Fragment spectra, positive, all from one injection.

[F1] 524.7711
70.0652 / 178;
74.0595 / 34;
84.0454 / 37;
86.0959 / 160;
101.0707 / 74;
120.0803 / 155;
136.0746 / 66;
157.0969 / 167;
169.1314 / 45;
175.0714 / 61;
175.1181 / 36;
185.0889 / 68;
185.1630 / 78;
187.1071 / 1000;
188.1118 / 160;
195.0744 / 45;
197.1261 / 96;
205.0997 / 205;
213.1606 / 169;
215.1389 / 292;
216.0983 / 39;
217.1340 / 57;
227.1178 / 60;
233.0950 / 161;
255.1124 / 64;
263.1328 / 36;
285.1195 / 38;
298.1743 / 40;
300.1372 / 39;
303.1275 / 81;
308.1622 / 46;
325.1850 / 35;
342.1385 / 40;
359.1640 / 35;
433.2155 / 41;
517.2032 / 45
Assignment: Fragments with one fitting formula: 157.0969 C7H13N2O2+, 120.0803 C8H10N+, 101.0707 C4H9N2O+, 86.0959 C5H12N+, 70.0652 C4H8N+. Often a marker: 120.0803 (phenylalanine immonium), 86.0959 (leucine or isoleucine immonium), 70.0652 (proline immonium); isomers are possible. No confident formula. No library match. Retention time: 3.6 min.

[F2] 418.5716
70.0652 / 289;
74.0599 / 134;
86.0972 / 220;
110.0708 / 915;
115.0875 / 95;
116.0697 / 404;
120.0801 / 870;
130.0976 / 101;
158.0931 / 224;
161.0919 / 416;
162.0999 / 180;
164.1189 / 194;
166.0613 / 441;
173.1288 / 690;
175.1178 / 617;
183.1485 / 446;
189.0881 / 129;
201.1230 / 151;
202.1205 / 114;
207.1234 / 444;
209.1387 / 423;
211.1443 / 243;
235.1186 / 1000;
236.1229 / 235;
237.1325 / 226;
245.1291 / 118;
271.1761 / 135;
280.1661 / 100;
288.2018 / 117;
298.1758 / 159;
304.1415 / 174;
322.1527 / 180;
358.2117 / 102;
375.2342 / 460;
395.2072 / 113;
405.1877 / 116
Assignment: Fragments with one fitting formula: 161.0919 C6H13N2O3+, 120.0801 C8H10N+, 116.0697 C5H10NO2+, 110.0708 C5H8N3+, 74.0599 C3H8NO+, 70.0652 C4H8N+. Often a marker: 120.0801 (phenylalanine immonium), 110.0708 (histidine immonium), 70.0652 (proline immonium); isomers are possible. No confident formula. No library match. Retention time: 3.6 min.

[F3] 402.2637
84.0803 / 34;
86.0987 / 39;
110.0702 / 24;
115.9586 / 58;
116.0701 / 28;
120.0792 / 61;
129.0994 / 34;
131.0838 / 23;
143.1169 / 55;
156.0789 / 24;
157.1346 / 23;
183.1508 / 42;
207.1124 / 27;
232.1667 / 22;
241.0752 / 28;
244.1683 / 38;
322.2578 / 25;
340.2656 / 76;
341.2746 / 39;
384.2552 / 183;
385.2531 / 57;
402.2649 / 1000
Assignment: Ion formula probably C24H36NO4+. This scan alone may not settle the call. Retention time: 3.6 min.

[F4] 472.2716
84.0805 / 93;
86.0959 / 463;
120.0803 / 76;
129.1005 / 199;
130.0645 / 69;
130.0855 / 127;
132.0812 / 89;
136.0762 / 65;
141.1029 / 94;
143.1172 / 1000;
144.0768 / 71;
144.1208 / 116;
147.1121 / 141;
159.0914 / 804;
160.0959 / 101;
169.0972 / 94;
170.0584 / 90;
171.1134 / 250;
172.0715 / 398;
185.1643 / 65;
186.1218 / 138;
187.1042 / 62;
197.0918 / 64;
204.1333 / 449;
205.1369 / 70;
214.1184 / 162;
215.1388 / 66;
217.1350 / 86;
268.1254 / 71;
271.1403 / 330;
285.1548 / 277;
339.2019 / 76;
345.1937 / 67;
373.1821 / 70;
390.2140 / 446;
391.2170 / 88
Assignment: Fragments with one fitting formula: 159.0914 C10H11N2+, 147.1121 C6H15N2O2+, 130.0645 C9H8N+, 120.0803 C8H10N+, 86.0959 C5H12N+, 84.0805 C5H10N+. Often a marker: 159.0914 (tryptophan immonium), 86.0959 (leucine or isoleucine immonium); isomers are possible. No confident formula. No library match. Retention time: 3.6 min.

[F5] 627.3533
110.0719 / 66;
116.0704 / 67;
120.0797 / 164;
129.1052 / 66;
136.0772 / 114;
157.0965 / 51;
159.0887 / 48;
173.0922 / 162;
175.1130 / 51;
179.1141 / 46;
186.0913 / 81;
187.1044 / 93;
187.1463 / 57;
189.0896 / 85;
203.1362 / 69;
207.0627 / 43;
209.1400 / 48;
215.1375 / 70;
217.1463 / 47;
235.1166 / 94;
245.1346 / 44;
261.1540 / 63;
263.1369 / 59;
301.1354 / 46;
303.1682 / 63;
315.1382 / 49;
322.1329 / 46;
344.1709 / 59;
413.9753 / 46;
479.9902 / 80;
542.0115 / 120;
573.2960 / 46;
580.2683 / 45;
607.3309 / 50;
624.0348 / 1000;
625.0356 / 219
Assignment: Fragments with one fitting formula: 120.0797 C8H10N+, 116.0704 C5H10NO2+. Often a marker: 120.0797 (phenylalanine immonium); isomers are possible. No confident formula. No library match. Retention time: 3.7 min.

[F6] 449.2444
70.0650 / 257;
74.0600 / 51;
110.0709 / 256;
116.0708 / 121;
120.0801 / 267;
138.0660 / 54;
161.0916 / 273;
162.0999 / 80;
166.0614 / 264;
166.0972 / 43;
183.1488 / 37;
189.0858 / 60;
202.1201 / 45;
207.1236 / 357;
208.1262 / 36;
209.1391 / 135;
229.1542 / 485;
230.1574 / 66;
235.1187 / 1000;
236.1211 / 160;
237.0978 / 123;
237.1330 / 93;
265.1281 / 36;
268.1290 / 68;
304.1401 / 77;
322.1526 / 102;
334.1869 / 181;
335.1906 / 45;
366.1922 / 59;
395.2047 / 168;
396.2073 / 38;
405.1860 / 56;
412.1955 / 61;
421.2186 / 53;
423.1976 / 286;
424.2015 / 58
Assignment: Reads as magnesium adduct ion (MgC17H37N4O8+). Estimated probability 0.81. Retention time: 3.7 min.

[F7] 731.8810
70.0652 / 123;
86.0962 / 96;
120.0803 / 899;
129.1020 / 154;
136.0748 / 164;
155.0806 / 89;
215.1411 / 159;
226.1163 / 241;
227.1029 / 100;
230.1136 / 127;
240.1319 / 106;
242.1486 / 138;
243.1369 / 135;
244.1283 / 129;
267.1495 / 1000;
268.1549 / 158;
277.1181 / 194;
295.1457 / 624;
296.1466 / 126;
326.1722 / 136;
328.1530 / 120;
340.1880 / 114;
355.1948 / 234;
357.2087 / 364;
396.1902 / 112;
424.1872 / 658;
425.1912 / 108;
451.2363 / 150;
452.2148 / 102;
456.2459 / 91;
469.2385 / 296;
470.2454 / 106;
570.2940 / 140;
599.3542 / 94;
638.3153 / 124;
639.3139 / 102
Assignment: Fragments with one fitting formula: 129.1020 C6H13N2O+, 120.0803 C8H10N+, 86.0962 C5H12N+, 70.0652 C4H8N+. Often a marker: 120.0803 (phenylalanine immonium); isomers are possible. No confident formula. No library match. Retention time: 3.7 min.

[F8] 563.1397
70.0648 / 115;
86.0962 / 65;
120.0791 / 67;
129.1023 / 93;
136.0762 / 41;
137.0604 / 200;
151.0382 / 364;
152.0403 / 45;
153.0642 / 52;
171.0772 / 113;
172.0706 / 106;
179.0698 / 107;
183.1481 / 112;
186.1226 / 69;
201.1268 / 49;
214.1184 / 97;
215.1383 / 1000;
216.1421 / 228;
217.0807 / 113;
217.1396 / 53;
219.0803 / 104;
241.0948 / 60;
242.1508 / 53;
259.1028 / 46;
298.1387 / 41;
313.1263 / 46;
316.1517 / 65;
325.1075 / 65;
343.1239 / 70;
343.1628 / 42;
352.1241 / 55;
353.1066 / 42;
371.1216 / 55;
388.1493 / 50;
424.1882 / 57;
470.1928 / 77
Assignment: Fragments with one fitting formula: 172.0706 C6H10N3O3+, 129.1023 C6H13N2O+, 86.0962 C5H12N+, 70.0648 C4H8N+. No confident formula. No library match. Retention time: 3.8 min.

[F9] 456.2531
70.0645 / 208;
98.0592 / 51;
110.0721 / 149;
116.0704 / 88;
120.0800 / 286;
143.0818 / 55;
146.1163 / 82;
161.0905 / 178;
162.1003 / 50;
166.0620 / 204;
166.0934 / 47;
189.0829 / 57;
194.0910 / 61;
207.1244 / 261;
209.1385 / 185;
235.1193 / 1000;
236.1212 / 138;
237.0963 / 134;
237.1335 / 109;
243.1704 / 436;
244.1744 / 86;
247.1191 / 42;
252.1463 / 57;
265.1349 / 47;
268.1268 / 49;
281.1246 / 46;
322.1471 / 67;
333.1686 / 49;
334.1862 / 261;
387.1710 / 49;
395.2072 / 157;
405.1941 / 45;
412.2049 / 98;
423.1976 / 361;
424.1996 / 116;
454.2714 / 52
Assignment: Fragments with one fitting formula: 120.0800 C8H10N+, 116.0704 C5H10NO2+, 70.0645 C4H8N+. Often a marker: 120.0800 (phenylalanine immonium), 70.0645 (proline immonium); isomers are possible. No confident formula. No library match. Retention time: 3.9 min.

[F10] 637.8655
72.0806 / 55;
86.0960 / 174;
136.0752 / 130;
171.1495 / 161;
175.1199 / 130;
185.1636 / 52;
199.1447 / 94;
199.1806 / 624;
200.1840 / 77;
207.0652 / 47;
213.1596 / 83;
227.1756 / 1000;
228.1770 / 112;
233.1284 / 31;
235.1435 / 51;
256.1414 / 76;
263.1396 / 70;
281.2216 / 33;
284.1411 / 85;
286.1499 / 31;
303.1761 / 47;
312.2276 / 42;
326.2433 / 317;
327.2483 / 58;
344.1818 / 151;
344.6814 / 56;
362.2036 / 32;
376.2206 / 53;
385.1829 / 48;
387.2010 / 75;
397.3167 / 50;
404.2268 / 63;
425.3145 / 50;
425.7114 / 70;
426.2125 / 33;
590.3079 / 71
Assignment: Fragments with one fitting formula: 171.1495 C9H19N2O+, 136.0752 C8H10NO+, 86.0960 C5H12N+, 72.0806 C4H10N+. Often a marker: 86.0960 (leucine or isoleucine immonium); isomers are possible. No confident formula. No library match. Retention time: 3.9 min.

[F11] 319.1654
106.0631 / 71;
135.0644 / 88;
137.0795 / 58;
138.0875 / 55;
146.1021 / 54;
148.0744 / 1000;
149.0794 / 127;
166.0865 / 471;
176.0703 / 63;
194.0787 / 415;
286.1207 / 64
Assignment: Ion formula probably C17H23N2O4+. This scan alone may not settle the call. Estimated probability 0.80. Retention time: 3.9 min.
Peaks: m/z 176.0703 C10H10NO2+ (C7H13NO2 lost); m/z 166.0865 C9H12NO2+ (C8H11NO2 lost); m/z 148.0744 C9H10NO+ (C8H13NO3 lost); m/z 137.0795 C5H13O4+ (C12H10N2 lost); m/z 135.0644 C5H11O4+ (C12H12N2 lost)

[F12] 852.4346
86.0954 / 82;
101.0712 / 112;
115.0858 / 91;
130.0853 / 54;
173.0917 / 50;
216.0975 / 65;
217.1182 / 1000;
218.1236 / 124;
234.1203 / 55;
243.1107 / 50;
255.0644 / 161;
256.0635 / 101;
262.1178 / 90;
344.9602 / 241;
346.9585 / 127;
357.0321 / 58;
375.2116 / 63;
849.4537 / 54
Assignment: Fragments with one fitting formula: 173.0917 C7H13N2O3+, 115.0858 C5H11N2O+, 101.0712 C4H9N2O+, 86.0954 C5H12N+. No confident formula. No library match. Retention time: 4.0 min.

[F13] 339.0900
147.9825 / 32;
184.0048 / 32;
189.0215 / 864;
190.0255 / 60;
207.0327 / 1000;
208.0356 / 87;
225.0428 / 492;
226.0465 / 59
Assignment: Reads as siloxane background ion. Estimated probability 0.95. Retention time: 4.1 min.

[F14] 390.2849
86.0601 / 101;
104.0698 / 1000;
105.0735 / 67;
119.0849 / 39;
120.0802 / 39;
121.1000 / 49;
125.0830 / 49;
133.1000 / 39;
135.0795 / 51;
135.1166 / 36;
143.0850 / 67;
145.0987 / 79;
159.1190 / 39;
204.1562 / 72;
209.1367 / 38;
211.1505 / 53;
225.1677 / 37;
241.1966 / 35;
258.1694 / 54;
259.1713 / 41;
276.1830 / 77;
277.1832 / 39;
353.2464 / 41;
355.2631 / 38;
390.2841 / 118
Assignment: Ion formula probably C20H40NO6+. Another ion of the same compound would help confirm this. Estimated probability 0.67. Retention time: 4.2 min.
Peaks: m/z 390.2841 C20H40NO6+ (precursor); m/z 258.1694 C13H24NO4+ (C7H16O2 lost); m/z 143.0850 C11H11+; m/z 135.0795 C9H11O+; m/z 121.1000 C9H13+; m/z 104.0698 C4H10NO2+; m/z 86.0601 C4H8NO+

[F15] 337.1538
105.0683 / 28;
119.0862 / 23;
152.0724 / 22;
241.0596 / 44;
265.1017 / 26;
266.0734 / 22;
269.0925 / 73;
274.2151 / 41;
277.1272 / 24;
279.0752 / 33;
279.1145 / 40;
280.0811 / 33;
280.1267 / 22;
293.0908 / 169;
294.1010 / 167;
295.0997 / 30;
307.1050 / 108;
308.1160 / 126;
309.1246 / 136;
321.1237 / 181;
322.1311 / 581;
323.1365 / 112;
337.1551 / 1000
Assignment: Likely formula C20H20N2O3 ([M+H]+, ion C20H21N2O3+). Estimated probability 0.78. Retention time: 4.4 min.
Peaks: m/z 337.1551 C20H21N2O3+ (precursor); m/z 322.1311 C19H18N2O3+•; m/z 321.1237 C19H17N2O3+ (CH4 lost); m/z 308.1160 C18H16N2O3+•; m/z 293.0908 C17H13N2O3+ (C3H8 lost); m/z 279.0752 C16H11N2O3+ (C4H10 lost); m/z 269.0925 C15H13N2O3+ (C5H8 lost); m/z 241.0596 C13H9N2O3+ (C7H12 lost)

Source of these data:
Organism or sample type: Acinonyx jubatus
MS platform: maXis
Preparation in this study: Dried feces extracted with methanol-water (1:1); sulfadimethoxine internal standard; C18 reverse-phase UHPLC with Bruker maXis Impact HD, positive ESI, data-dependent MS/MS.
Run details: method: C18 positive ESI maXis; health: unhealthy; material: feces; time: Day 23
Title: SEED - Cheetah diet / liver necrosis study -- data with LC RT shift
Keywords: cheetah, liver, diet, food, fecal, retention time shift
